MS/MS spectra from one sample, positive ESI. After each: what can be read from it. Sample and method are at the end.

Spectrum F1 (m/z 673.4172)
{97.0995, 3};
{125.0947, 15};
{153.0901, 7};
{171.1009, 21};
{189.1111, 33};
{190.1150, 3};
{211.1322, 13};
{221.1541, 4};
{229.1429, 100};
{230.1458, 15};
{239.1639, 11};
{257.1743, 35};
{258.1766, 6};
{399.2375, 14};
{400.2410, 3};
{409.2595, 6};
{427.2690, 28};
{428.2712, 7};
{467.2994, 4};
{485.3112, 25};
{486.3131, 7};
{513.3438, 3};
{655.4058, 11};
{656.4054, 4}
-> Tentative composition C35H61O12+. It comes off at 423 s.
Peak assignments: 125.0947 C8H13O+; 153.0901 C9H13O2+; 171.1009 C9H15O3+; 189.1111 C9H17O4+; 211.1322 C12H19O3+; 221.1541 C14H21O2+; 229.1429 C12H21O4+; 239.1639 C14H23O3+; 257.1743 C14H25O4+; 399.2375 C21H35O7+; 409.2595 C23H37O6+; 427.2690 C23H39O7+; 485.3112 C26H45O8+; 655.4058 C35H59O11+ loss of H2O

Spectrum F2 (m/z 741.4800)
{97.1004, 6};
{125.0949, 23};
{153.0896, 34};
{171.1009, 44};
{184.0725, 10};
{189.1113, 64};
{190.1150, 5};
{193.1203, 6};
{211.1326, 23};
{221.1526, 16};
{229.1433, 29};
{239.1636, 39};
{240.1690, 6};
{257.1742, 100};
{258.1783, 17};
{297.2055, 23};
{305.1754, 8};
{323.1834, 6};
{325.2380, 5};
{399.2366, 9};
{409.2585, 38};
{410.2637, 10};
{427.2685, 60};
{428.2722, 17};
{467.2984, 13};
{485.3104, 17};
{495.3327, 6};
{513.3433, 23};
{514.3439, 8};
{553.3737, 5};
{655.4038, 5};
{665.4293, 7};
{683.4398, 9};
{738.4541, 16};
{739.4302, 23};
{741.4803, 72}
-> Fragments with one fitting formula: 97.1004 C7H13+. Tentative formulas, best first: C40H69O12+ (95% of fragment height). It comes off at 455 s.

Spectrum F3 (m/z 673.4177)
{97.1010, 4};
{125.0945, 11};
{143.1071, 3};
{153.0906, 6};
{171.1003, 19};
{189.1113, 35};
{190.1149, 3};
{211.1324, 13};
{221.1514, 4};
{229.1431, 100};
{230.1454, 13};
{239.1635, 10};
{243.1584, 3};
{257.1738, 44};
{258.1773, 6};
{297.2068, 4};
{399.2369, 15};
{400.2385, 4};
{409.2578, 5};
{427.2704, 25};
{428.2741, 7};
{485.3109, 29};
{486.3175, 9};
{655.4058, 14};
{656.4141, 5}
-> Tentative composition C35H61O12+. It comes off at 421 s.
Peak assignments: 125.0945 C8H13O+; 153.0906 C9H13O2+; 171.1003 C9H15O3+; 189.1113 C9H17O4+; 211.1324 C12H19O3+; 229.1431 C12H21O4+; 239.1635 C14H23O3+; 257.1738 C14H25O4+; 399.2369 C21H35O7+; 409.2578 C23H37O6+; 427.2704 C23H39O7+; 485.3109 C26H45O8+; 655.4058 C35H59O11+ loss of H2O

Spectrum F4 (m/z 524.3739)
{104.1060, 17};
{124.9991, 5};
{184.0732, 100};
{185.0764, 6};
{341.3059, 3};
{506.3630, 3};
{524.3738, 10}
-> Composition C26H55NO7P+; not identified further. Class: Glycerophospholipids. A better scan would help confirm this. It comes off at 435 s.
Peak assignments: 104.1060 C5H14NO+; 124.9991 C2H6O4P+

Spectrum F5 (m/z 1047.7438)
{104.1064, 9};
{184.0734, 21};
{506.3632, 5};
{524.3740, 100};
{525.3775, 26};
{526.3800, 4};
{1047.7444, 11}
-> Composition C52H109N2O14P2+; not identified further. Some main peaks are unassigned, so the spectrum may be mixed. It comes off at 435 s.

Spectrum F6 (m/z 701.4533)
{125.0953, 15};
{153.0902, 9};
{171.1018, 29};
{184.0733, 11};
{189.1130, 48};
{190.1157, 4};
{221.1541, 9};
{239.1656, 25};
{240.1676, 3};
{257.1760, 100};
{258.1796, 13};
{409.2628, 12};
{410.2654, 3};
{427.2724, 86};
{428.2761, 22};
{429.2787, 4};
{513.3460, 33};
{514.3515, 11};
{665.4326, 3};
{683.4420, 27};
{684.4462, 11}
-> Precursor loses H2O to 683.4420. Tentative formulas, best first: C43H61N2O6+ (98% of fragment height). It comes off at 442 s.

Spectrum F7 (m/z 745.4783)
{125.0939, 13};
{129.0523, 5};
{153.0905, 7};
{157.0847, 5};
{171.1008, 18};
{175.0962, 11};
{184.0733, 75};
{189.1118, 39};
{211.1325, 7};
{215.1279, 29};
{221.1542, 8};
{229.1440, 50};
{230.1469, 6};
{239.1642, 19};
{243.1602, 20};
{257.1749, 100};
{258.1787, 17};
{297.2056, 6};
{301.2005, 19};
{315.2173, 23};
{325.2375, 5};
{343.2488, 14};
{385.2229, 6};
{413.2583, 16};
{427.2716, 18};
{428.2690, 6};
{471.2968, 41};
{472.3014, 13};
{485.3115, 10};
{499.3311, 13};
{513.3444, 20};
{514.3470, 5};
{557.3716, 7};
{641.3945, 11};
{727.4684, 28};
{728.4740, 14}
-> Precursor loses H2O to 727.4684. Tentative formulas, best first: C45H65N2O7+ (100% of fragment height). It comes off at 446 s.

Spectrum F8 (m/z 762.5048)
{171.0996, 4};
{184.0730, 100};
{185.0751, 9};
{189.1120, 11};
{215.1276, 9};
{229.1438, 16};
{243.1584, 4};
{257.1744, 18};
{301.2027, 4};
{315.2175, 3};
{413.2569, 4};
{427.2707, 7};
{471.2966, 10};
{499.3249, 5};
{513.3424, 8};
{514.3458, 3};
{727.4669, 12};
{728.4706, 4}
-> Tentative composition C43H73NO8P+. Class: Glycerophospholipids. It comes off at 447 s.
Peak assignments: 171.0996 C9H15O3+; 189.1120 C9H17O4+; 215.1276 C11H19O4+; 243.1584 C13H23O4+; 257.1744 C14H25O4+; 727.4669 C43H68O7P+ loss of H2O + NH3

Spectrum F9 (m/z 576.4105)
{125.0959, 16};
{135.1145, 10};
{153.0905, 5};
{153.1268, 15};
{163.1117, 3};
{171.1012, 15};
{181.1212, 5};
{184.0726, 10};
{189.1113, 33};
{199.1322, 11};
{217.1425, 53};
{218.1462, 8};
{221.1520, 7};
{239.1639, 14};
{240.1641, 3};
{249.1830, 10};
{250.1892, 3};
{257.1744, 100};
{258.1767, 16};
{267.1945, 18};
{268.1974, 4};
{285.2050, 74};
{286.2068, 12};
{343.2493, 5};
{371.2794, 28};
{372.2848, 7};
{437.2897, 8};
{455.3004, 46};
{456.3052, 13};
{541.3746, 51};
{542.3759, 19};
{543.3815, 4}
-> Tentative composition C30H58NO9+. It comes off at 428 s.
Peak assignments: 125.0959 C8H13O+; 135.1145 C10H15+; 153.0905 C9H13O2+; 153.1268 C10H17O+; 171.1012 C9H15O3+; 181.1212 C11H17O2+; 189.1113 C9H17O4+; 199.1322 C11H19O3+; 217.1425 C11H21O4+; 221.1520 C14H21O2+; 239.1639 C14H23O3+; 249.1830 C16H25O2+; 257.1744 C14H25O4+; 267.1945 C16H27O3+; 285.2050 C16H29O4+; 371.2794 C21H39O5+; 541.3746 C30H53O8+ loss of H2O + NH3

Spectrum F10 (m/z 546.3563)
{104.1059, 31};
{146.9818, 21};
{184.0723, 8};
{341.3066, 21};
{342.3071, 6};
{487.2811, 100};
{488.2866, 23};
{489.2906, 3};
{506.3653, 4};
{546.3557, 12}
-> A weak lead: LPC 18:0, C26H54NO7P, [M+Na]+. It comes off at 434 s.
Peak assignments: 104.1059 C5H14NO+; 487.2811 C23H45NaO7P+ loss of C3H9N

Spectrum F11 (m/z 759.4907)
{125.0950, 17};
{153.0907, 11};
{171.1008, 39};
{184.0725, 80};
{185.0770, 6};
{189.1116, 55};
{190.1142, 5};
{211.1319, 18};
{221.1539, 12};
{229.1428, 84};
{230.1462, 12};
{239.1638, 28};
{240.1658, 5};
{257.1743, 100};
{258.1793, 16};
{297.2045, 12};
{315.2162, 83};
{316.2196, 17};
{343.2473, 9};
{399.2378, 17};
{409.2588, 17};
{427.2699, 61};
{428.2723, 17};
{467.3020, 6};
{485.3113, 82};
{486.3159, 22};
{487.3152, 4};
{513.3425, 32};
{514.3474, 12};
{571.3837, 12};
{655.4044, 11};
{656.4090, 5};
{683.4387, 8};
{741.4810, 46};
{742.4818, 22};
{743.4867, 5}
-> Precursor loses H2O to 741.4810. Tentative formulas, best first: C40H71O13+ (100% of fragment height); C46H67N2O7+ (100% of fragment height). It comes off at 455 s.

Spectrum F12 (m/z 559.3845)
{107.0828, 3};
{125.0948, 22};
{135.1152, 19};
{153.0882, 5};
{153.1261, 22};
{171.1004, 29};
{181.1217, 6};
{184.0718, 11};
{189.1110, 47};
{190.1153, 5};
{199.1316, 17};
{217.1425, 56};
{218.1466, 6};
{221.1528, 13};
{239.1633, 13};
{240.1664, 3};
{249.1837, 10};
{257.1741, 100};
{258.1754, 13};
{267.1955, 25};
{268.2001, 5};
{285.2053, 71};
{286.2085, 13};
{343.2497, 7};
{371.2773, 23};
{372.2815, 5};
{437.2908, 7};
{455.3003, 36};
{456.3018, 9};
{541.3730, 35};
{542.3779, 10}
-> Tentative composition C30H55O9+. It comes off at 428 s.
Peak assignments: 125.0948 C8H13O+; 135.1152 C10H15+; 153.0882 C9H13O2+; 153.1261 C10H17O+; 171.1004 C9H15O3+; 181.1217 C11H17O2+; 189.1110 C9H17O4+; 199.1316 C11H19O3+; 217.1425 C11H21O4+; 221.1528 C14H21O2+; 239.1633 C14H23O3+; 249.1837 C16H25O2+; 257.1741 C14H25O4+; 267.1955 C16H27O3+; 285.2053 C16H29O4+; 371.2773 C21H39O5+; 455.3003 C25H43O7+; 541.3730 C30H53O8+ loss of H2O

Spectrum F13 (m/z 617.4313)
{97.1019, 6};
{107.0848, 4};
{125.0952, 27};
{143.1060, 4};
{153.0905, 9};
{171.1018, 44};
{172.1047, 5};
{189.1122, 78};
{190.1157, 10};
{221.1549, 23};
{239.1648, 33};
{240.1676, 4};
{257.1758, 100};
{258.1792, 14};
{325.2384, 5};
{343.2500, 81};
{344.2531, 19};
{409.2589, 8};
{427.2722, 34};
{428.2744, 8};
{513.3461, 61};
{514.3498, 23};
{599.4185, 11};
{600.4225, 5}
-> Likely formula C33H60O10 ([M+H]+, ion C33H61O10+). It comes off at 439 s.

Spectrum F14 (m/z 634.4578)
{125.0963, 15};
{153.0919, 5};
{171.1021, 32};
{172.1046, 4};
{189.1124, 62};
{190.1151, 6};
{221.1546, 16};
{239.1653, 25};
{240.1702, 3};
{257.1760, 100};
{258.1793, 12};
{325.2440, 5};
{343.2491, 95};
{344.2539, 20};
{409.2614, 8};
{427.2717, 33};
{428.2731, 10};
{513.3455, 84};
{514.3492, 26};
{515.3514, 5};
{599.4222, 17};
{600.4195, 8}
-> Tentative composition C33H64NO10+. It comes off at 439 s.
Peak assignments: 125.0963 C8H13O+; 189.1124 C9H17O4+

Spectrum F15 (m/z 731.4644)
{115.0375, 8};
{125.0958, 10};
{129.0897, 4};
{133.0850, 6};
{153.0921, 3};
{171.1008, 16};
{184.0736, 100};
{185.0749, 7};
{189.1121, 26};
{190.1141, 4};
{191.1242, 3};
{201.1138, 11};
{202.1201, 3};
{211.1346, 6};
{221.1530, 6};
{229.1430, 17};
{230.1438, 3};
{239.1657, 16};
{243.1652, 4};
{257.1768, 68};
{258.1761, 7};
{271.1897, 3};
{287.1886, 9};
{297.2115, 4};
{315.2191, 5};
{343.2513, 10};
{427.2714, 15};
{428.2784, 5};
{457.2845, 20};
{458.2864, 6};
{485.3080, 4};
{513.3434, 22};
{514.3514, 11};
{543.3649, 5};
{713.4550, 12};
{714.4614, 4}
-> Tentative formulas, best first: C44H63N2O7+ (97% of fragment height); C37H67N2O12+ (97% of fragment height). It comes off at 439 s.

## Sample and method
Organism: Homo sapiens
Acquired on: maXis
Study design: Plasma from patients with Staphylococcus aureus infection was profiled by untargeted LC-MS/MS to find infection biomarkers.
Sample metadata: material: plasma
Dataset: S aureus infection biomarkers
Accession: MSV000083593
